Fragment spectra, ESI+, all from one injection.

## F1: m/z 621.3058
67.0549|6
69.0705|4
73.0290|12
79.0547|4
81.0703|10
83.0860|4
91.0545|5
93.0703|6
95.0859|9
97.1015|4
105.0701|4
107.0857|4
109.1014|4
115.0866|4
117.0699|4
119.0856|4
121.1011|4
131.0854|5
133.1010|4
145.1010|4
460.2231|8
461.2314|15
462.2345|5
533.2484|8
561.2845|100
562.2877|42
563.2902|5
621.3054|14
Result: Small ions: 95.0859 C7H11+, 93.0703 C7H9+, 91.0545 C7H7+, 81.0703 C6H9+, 73.0290 C3H5O2+, 67.0549 C5H7+. No confident formula. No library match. Observed at 1136 s.

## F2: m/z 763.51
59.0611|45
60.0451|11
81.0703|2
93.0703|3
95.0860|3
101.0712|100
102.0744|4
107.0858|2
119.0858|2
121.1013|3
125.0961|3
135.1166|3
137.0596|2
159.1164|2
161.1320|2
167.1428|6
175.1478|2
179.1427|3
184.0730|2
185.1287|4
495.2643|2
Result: Small ions: 101.0712 C4H9N2O+, 60.0451 C2H6NO+, 59.0611 C2H7N2+. No confident formula. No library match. Observed at 1141 s.

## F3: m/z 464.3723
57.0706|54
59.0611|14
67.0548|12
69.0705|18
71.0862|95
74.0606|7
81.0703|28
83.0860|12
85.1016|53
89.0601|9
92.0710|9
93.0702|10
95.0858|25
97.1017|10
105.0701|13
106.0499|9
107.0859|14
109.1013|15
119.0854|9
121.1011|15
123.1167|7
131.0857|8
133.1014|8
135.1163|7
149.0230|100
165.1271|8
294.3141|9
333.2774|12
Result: Small ions: 133.1014 C10H13+, 131.0857 C10H11+, 123.1167 C9H15+, 121.1011 C9H13+, 119.0854 C9H11+, 109.1013 C8H13+, 107.0859 C8H11+, 106.0499 C3H8NO3+, 105.0701 C8H9+, 97.1017 C7H13+, 95.0858 C7H11+, 93.0702 C7H9+, 92.0710 C3H10NO2+, 89.0601 C4H9O2+, 85.1016 C6H13+, 83.0860 C6H11+, 81.0703 C6H9+, 74.0606 C3H8NO+, 71.0862 C5H11+, 69.0705 C5H9+, 67.0548 C5H7+, 59.0611 C2H7N2+, 57.0706 C4H9+. No confident formula. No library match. Observed at 1145 s.

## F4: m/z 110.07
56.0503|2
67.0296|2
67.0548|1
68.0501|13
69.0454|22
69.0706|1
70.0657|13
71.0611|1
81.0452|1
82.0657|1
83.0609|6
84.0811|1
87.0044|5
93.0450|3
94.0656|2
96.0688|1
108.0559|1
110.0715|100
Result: Small ions: 108.0559 C5H6N3+, 93.0450 C5H5N2+, 83.0609 C4H7N2+, 82.0657 C5H8N+, 81.0452 C4H5N2+, 69.0454 C3H5N2+, 68.0501 C4H6N+, 67.0548 C5H7+, 67.0296 C3H3N2+. No confident formula. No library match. Observed at 1150 s.

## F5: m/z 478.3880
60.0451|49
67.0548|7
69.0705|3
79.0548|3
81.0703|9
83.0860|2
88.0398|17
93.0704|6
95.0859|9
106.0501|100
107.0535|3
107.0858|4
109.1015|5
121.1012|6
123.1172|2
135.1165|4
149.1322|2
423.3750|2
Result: Small ions: 121.1012 C9H13+, 109.1015 C8H13+, 106.0501 C3H8NO3+, 95.0859 C7H11+, 93.0704 C7H9+, 88.0398 C3H6NO2+, 81.0703 C6H9+, 67.0548 C5H7+, 60.0451 C2H6NO+. No confident formula. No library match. Observed at 1150 s.

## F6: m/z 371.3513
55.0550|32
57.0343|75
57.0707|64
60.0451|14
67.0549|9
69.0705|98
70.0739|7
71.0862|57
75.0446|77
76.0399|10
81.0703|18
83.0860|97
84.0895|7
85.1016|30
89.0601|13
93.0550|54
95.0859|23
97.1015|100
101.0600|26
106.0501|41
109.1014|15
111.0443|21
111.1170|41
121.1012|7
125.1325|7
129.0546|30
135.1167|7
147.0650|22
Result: Small ions: 135.1167 C10H15+, 129.0546 C6H9O3+, 125.1325 C9H17+, 121.1012 C9H13+, 111.1170 C8H15+, 111.0443 C6H7O2+, 109.1014 C8H13+, 106.0501 C3H8NO3+, 101.0600 C5H9O2+, 97.1015 C7H13+, 95.0859 C7H11+, 93.0550 C3H9O3+, 89.0601 C4H9O2+, 85.1016 C6H13+, 83.0860 C6H11+, 81.0703 C6H9+, 76.0399 C2H6NO2+, 75.0446 C3H7O2+, 71.0862 C5H11+, 69.0705 C5H9+, 67.0549 C5H7+, 60.0451 C2H6NO+, 57.0707 C4H9+, 57.0343 C3H5O+. No confident formula. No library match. Observed at 1152 s.

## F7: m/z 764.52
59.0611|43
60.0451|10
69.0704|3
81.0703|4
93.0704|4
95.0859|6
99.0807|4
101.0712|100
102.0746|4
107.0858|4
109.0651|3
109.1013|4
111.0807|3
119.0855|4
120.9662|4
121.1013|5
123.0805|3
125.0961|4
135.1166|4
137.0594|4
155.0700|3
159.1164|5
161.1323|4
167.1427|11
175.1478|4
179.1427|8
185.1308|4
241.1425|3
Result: Small ions: 121.1013 C9H13+, 101.0712 C4H9N2O+, 95.0859 C7H11+, 60.0451 C2H6NO+, 59.0611 C2H7N2+. No confident formula. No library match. Observed at 1153 s.

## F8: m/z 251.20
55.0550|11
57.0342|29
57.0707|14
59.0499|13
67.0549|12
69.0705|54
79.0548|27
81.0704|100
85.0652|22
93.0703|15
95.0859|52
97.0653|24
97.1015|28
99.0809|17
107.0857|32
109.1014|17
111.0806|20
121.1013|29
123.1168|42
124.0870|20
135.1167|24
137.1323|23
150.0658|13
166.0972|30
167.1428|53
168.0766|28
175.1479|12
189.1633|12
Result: Small ions: 137.1323 C10H17+, 135.1167 C10H15+, 123.1168 C9H15+, 121.1013 C9H13+, 111.0806 C7H11O+, 109.1014 C8H13+, 107.0857 C8H11+, 99.0809 C6H11O+, 97.1015 C7H13+, 97.0653 C6H9O+, 95.0859 C7H11+, 93.0703 C7H9+, 85.0652 C5H9O+, 81.0704 C6H9+, 79.0548 C6H7+, 69.0705 C5H9+, 67.0549 C5H7+, 59.0499 C3H7O+, 57.0342 C3H5O+, 55.0550 C4H7+. No confident formula. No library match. Observed at 1164 s.

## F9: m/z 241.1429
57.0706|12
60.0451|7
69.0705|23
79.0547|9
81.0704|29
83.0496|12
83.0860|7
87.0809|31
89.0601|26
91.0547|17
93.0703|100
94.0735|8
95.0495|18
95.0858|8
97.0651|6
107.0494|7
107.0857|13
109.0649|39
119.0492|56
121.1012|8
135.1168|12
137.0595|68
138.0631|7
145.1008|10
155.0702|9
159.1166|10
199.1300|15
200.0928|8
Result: Small ions: 135.1168 C10H15+, 121.1012 C9H13+, 109.0649 C7H9O+, 107.0857 C8H11+, 107.0494 C7H7O+, 97.0651 C6H9O+, 95.0858 C7H11+, 95.0495 C6H7O+, 93.0703 C7H9+, 91.0547 C7H7+, 89.0601 C4H9O2+, 87.0809 C5H11O+, 83.0860 C6H11+, 83.0496 C5H7O+, 81.0704 C6H9+, 79.0547 C6H7+, 69.0705 C5H9+, 60.0451 C2H6NO+, 57.0706 C4H9+. No confident formula. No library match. Observed at 1170 s.

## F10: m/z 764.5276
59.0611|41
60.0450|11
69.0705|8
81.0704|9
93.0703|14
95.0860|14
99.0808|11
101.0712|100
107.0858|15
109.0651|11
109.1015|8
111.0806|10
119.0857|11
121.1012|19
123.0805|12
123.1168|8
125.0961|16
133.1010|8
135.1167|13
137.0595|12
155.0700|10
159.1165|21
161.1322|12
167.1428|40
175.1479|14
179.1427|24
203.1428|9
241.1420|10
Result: Small ions: 135.1167 C10H15+, 133.1010 C10H13+, 125.0961 C8H13O+, 123.1168 C9H15+, 123.0805 C8H11O+, 121.1012 C9H13+, 119.0857 C9H11+, 111.0806 C7H11O+, 109.1015 C8H13+, 109.0651 C7H9O+, 107.0858 C8H11+, 101.0712 C4H9N2O+, 99.0808 C6H11O+, 95.0860 C7H11+, 93.0703 C7H9+, 81.0704 C6H9+, 69.0705 C5H9+, 60.0450 C2H6NO+, 59.0611 C2H7N2+. No confident formula. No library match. Observed at 1175 s.

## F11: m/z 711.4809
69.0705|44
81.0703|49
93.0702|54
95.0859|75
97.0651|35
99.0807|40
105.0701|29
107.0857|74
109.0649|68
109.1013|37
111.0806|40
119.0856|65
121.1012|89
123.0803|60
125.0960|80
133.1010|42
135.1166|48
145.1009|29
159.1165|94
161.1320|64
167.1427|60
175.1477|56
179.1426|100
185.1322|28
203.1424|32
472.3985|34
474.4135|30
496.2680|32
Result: Small ions: 135.1166 C10H15+, 133.1010 C10H13+, 125.0960 C8H13O+, 121.1012 C9H13+, 119.0856 C9H11+, 111.0806 C7H11O+, 109.1013 C8H13+, 109.0649 C7H9O+, 107.0857 C8H11+, 105.0701 C8H9+, 99.0807 C6H11O+, 97.0651 C6H9O+, 95.0859 C7H11+, 93.0702 C7H9+, 81.0703 C6H9+, 69.0705 C5H9+. No confident formula. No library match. Observed at 1177 s.

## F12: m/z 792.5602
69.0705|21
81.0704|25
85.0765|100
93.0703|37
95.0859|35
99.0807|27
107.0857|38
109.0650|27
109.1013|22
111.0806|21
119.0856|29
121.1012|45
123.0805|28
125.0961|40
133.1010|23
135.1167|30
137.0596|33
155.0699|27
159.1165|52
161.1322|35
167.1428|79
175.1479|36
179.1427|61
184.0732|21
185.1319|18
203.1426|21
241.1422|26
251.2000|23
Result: Small ions: 135.1167 C10H15+, 133.1010 C10H13+, 125.0961 C8H13O+, 123.0805 C8H11O+, 121.1012 C9H13+, 119.0856 C9H11+, 111.0806 C7H11O+, 109.1013 C8H13+, 109.0650 C7H9O+, 107.0857 C8H11+, 99.0807 C6H11O+, 95.0859 C7H11+, 93.0703 C7H9+, 85.0765 C4H9N2+, 81.0704 C6H9+, 69.0705 C5H9+. No confident formula. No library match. Observed at 1181 s.

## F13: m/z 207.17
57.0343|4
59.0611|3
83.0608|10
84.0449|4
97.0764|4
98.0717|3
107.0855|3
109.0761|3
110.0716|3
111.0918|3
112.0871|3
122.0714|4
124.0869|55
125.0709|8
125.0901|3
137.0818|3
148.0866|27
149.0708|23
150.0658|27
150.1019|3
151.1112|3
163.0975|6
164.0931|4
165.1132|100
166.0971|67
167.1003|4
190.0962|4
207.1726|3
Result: No confident formula. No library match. Observed at 1182 s.

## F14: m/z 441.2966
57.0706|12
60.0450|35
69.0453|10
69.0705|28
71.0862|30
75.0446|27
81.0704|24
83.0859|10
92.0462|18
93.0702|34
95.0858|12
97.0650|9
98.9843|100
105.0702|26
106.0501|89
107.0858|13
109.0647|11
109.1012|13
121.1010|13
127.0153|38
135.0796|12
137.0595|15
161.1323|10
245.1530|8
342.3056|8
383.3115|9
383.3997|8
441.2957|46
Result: Small ions: 121.1010 C9H13+, 109.1012 C8H13+, 107.0858 C8H11+, 106.0501 C3H8NO3+, 105.0702 C8H9+, 97.0650 C6H9O+, 95.0858 C7H11+, 93.0702 C7H9+, 83.0859 C6H11+, 81.0704 C6H9+, 75.0446 C3H7O2+, 71.0862 C5H11+, 69.0705 C5H9+, 69.0453 C3H5N2+, 60.0450 C2H6NO+, 57.0706 C4H9+. No confident formula. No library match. Observed at 1185 s.

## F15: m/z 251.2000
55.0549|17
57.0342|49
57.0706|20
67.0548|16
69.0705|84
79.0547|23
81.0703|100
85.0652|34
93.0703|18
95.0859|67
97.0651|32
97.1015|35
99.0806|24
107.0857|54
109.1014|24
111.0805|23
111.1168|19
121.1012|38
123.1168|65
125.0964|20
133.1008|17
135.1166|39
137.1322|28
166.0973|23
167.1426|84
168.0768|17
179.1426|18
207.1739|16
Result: Small ions: 135.1166 C10H15+, 125.0964 C8H13O+, 123.1168 C9H15+, 121.1012 C9H13+, 111.1168 C8H15+, 111.0805 C7H11O+, 109.1014 C8H13+, 107.0857 C8H11+, 99.0806 C6H11O+, 97.1015 C7H13+, 97.0651 C6H9O+, 95.0859 C7H11+, 93.0703 C7H9+, 85.0652 C5H9O+, 81.0703 C6H9+, 79.0547 C6H7+, 69.0705 C5H9+, 67.0548 C5H7+, 57.0706 C4H9+, 57.0342 C3H5O+, 55.0549 C4H7+. No confident formula. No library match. Observed at 1188 s.

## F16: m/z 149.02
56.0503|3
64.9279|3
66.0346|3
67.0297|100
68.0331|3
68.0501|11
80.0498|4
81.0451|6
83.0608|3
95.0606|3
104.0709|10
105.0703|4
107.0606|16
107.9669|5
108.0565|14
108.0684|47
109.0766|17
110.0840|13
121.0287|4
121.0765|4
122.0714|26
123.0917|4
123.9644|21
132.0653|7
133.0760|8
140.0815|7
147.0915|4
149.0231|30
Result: No confident formula. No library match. Observed at 1200 s.

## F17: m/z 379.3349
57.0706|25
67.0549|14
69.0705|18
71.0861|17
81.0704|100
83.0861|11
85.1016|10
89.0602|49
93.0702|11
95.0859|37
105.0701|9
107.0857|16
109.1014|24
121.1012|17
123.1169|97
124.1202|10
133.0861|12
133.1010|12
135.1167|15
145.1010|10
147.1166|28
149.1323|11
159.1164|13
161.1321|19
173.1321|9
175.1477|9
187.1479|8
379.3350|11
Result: Small ions: 149.1323 C11H17+, 147.1166 C11H15+, 145.1010 C11H13+, 135.1167 C10H15+, 133.1010 C10H13+, 133.0861 C6H13O3+, 123.1169 C9H15+, 121.1012 C9H13+, 109.1014 C8H13+, 107.0857 C8H11+, 105.0701 C8H9+, 95.0859 C7H11+, 93.0702 C7H9+, 89.0602 C4H9O2+, 85.1016 C6H13+, 83.0861 C6H11+, 81.0704 C6H9+, 71.0861 C5H11+, 69.0705 C5H9+, 67.0549 C5H7+, 57.0706 C4H9+. No confident formula. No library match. Observed at 1215 s.

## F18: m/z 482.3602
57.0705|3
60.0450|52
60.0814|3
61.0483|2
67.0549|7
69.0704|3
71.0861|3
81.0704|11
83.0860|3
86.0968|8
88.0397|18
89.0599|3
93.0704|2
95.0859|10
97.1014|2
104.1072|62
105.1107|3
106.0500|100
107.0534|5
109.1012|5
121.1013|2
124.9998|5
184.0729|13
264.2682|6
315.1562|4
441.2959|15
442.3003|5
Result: Small ions: 106.0500 C3H8NO3+, 104.1072 C5H14NO+, 95.0859 C7H11+, 88.0397 C3H6NO2+, 86.0968 C5H12N+, 81.0704 C6H9+, 67.0549 C5H7+, 60.0450 C2H6NO+. No confident formula. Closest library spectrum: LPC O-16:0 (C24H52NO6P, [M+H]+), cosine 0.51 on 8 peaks; too weak to name it. Observed at 1217 s.

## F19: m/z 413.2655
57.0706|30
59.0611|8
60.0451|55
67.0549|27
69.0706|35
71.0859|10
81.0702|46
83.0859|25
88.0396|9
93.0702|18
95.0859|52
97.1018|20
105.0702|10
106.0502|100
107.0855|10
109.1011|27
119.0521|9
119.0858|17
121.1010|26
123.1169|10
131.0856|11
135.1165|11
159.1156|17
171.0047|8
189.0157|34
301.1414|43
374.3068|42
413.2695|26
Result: Small ions: 131.0856 C10H11+, 123.1169 C9H15+, 121.1010 C9H13+, 119.0858 C9H11+, 109.1011 C8H13+, 107.0855 C8H11+, 106.0502 C3H8NO3+, 105.0702 C8H9+, 97.1018 C7H13+, 95.0859 C7H11+, 93.0702 C7H9+, 88.0396 C3H6NO2+, 83.0859 C6H11+, 81.0702 C6H9+, 71.0859 C5H11+, 69.0706 C5H9+, 67.0549 C5H7+, 60.0451 C2H6NO+, 59.0611 C2H7N2+, 57.0706 C4H9+. No confident formula. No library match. Observed at 1218 s.

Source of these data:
Sample origin: Nostoc punctiforme
Instrument: Q Exactive
Preparation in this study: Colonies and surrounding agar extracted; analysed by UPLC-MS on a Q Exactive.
Extract: colony and surrounding agar
Genotype: wild type
Strain: ATCC 29133 (PCC 73102)
Medium: BG110 agar (no nitrogen)
Title: Nostoc punctiforme ATCC 29133
MassIVE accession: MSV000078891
